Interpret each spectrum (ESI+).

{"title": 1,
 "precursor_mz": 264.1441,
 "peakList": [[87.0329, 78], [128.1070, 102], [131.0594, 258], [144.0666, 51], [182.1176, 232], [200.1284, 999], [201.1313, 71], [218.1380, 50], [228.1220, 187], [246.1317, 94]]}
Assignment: Ion C11H22NO6+, likely [M+H]+ of C11H21NO6; structure open. Class: Carboxylic acids and derivatives. A better scan would help confirm this. Confidence 0.80. Retention time: 25 s.
Peaks:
128.1070 = C7H14NO+
144.0666 = C6H10NO3+
182.1176 = C10H16NO2+ loss of CH6O4
200.1284 = C10H18NO3+ loss of CH2O2 + H2O

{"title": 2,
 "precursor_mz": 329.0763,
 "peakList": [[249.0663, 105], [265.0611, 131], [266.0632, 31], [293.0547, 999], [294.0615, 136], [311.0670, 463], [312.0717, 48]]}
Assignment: Losses from the precursor: H2O to 311.0670, 2 H2O to 293.0547, CH2O2 + H2O to 265.0611. Formula candidates: C12H19NaO7P+ (score 0.53, explains 65%). The first would be C12H19O7P as [M+Na]+. If C12H19NaO7P+: peaks explained: 311.0670 C12H17NaO6P+, 265.0611 C11H15NaO4P+, 249.0663 C11H15NaO3P+. Retention time: 61 s.

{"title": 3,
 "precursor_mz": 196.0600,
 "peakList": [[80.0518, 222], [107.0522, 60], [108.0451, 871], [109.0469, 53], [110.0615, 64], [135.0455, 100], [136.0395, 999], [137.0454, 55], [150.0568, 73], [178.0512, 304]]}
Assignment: [M+H]+ of C9H9NO4, probably N-Acetyl Mesalazine, CC(=O)Nc1ccc(O)c(C(=O)O)c1. Class: Benzene and substituted derivatives. Confidence 0.86. Retention time: 92 s.
Ranked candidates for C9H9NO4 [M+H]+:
0.86 N-Acetyl Mesalazine, CC(=O)Nc1ccc(O)c(C(=O)O)c1
0.14 not listed
Peaks:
108.0451 = C6H6NO+ loss of C3H4O3
136.0395 = C7H6NO2+ loss of C2H4O2
178.0512 = C9H8NO3+ loss of H2O

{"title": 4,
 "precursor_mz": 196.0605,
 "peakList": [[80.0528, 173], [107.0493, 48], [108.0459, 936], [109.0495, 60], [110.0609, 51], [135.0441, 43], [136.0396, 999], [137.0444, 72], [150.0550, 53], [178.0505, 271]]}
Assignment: [M+H]+ of C9H9NO4, probably N-Acetyl Mesalazine, CC(=O)Nc1ccc(O)c(C(=O)O)c1. Class: Benzene and substituted derivatives. Confidence 0.86. Retention time: 94 s.
Ranked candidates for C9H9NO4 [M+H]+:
0.86 N-Acetyl Mesalazine, CC(=O)Nc1ccc(O)c(C(=O)O)c1
0.14 not listed
Peaks:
107.0493 = C7H7O+ loss of C2H3NO3
110.0609 = C6H8NO+ loss of C3H2O3
135.0441 = C8H7O2+ loss of CH3NO2
136.0396 = C7H6NO2+ loss of C2H4O2
150.0550 = C8H8NO2+ loss of CH2O2
178.0505 = C9H8NO3+ loss of H2O

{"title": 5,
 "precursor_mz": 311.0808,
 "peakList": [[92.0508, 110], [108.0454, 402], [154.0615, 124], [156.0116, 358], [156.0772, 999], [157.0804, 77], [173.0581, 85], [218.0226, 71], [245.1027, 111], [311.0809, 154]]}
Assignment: [M+H]+ of C12H14N4O4S, probably Sulfadimethoxine, COc1cc(NS(=O)(=O)c2ccc(N)cc2)nc(OC)n1. Class: Benzene and substituted derivatives. Confidence 0.79. Retention time: 233 s.
Ranked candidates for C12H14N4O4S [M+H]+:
0.79 Sulfadimethoxine, COc1cc(NS(=O)(=O)c2ccc(N)cc2)nc(OC)n1
0.09 sulphamoprine, COc1cc(OC)nc(NS(=O)(=O)c2ccc(N)cc2)n1
0.05 Sulfadoxine, COc1ncnc(NS(=O)(=O)c2ccc(N)cc2)c1OC
0.07 not listed
Peaks:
108.0454 = C6H6NO+
154.0615 = C6H8N3O2+ (piece *Nc1cc(OC)nc(OC)n1)
156.0116 = C6H6NO2S+ (piece *S(=O)(=O)c1ccc(N)cc1)
156.0772 = C6H10N3O2+ (piece *Nc1cc(OC)nc(OC)n1)
218.0226 = C6H8N3O4S+ (piece *S(=O)(=O)Nc1cc(OC)nc(OC)n1)
311.0809 = C12H15N4O4S+ precursor

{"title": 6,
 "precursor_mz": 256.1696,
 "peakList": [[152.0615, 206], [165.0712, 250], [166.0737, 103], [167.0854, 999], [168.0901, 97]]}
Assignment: Formula candidates: C17H22NO+ (score 0.59, explains 37%). The first would be C17H21NO as [M+H]+. Retention time: 248 s.

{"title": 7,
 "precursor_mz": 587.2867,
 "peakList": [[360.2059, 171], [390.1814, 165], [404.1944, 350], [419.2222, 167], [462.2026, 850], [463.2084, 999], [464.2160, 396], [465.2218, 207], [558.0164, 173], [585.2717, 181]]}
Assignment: Ion C33H39N4O6+, likely [M+H]+ of C33H38N4O6; structure open. Retention time: 285 s.

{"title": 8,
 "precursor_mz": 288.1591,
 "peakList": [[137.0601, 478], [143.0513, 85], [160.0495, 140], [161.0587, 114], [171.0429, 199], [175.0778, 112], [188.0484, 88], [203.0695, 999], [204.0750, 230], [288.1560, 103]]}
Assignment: Best ion formula, uncertain: C17H22NO3+. A better scan would help confirm this. Retention time: 287 s.

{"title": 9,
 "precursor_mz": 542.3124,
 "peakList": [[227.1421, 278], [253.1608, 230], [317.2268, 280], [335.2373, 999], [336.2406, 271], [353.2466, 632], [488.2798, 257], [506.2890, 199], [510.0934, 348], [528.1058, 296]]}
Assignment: Unknown. Retention time: 309 s.

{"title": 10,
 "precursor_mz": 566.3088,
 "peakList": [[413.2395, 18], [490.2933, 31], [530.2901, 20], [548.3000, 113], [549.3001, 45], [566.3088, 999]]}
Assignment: Ion C31H45NNaO7+, likely [M+Na]+ of C31H45NO7; structure open. Confidence 0.83. Retention time: 328 s.
Peaks:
490.2933 = C29H41NNaO4+ loss of C2H4O3
548.3000 = C31H43NNaO6+ loss of H2O
566.3088 = C31H45NNaO7+ precursor

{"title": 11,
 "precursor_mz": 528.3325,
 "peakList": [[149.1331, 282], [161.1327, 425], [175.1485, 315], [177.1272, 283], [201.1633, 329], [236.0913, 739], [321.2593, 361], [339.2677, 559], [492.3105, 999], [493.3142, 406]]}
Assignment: [M+H]+ of C31H45NO6; a weak lead is CC(CCC(=O)Nc1ccc(O)c(C(=O)O)c1)C1CCC2C3C(O)CC4CC(O)CCC4(C)C3CCC12C or something close to it. Class: Steroids and steroid derivatives. Confidence 0.51. Retention time: 334 s.
Ranked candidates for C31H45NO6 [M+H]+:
0.38 CC(CCC(=O)Nc1ccc(O)c(C(=O)O)c1)C1CCC2C3C(O)CC4CC(O)CCC4(C)C3CCC12C
0.62 not listed
Peaks:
149.1331 = C11H17+
161.1327 = C12H17+
175.1485 = C13H19+
177.1272 = C12H17O+
201.1633 = C15H21+
236.0913 = C12H14NO4+
321.2593 = C24H33+
339.2677 = C24H35O+
492.3105 = C31H42NO4+ loss of 2 H2O

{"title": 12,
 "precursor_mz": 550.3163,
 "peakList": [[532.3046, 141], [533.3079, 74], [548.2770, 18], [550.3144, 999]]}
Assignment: Best ion formula, uncertain: C31H45NNaO6+. A better scan would help confirm this. Confidence 0.73. Retention time: 365 s.
Ranked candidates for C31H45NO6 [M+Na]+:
0.09 CC(CCC(=O)Nc1ccc(O)c(C(=O)O)c1)C1CCC2C3CCC4CC(O)CCC4(C)C3CC(O)C12C (in silico)
0.03 CC(CCC(=O)Nc1ccc(O)c(C(=O)O)c1)C1CCC2C3C(O)CC4CC(O)CCC4(C)C3CCC12C
0.88 not listed
Peaks:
532.3046 = C31H43NNaO5+ loss of H2O
550.3144 = C31H45NNaO6+ precursor

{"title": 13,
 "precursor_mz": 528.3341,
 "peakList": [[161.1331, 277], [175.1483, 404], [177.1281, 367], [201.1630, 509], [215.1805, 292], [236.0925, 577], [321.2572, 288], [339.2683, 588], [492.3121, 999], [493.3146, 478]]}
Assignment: [M+H]+ of C31H45NO6; a weak lead is CC(CCC(=O)Nc1ccc(O)c(C(=O)O)c1)C1CCC2C3C(O)CC4CC(O)CCC4(C)C3CCC12C or something close to it. Class: Steroids and steroid derivatives. Confidence 0.51. Retention time: 366 s.
Ranked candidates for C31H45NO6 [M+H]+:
0.38 CC(CCC(=O)Nc1ccc(O)c(C(=O)O)c1)C1CCC2C3C(O)CC4CC(O)CCC4(C)C3CCC12C
0.62 not listed
Peaks:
161.1331 = C12H17+
175.1483 = C13H19+
177.1281 = C12H17O+
215.1805 = C16H23+
236.0925 = C12H14NO4+
321.2572 = C24H33+
339.2683 = C24H35O+
492.3121 = C31H42NO4+ loss of 2 H2O

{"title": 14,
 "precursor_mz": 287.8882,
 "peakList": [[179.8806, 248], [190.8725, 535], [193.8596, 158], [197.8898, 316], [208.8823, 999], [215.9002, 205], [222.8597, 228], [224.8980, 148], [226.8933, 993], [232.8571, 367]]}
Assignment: Likely inorganic or metal-containing ion. Confidence 0.80. Retention time: 742 s.

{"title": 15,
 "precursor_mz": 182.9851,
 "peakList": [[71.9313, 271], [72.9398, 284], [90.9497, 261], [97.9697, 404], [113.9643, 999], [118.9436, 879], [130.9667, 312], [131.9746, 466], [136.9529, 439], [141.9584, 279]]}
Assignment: Likely inorganic or metal-containing ion. Confidence 0.80. Retention time: 744 s.

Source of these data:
Species: Homo sapiens
MS platform: impact
Clinical group: Crohn's disease
Treatment: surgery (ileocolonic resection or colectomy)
Material: feces
Dataset: SEED Grants - IBD Fecal
Tags: GNPS, IBD, Fecal, Metabolomics
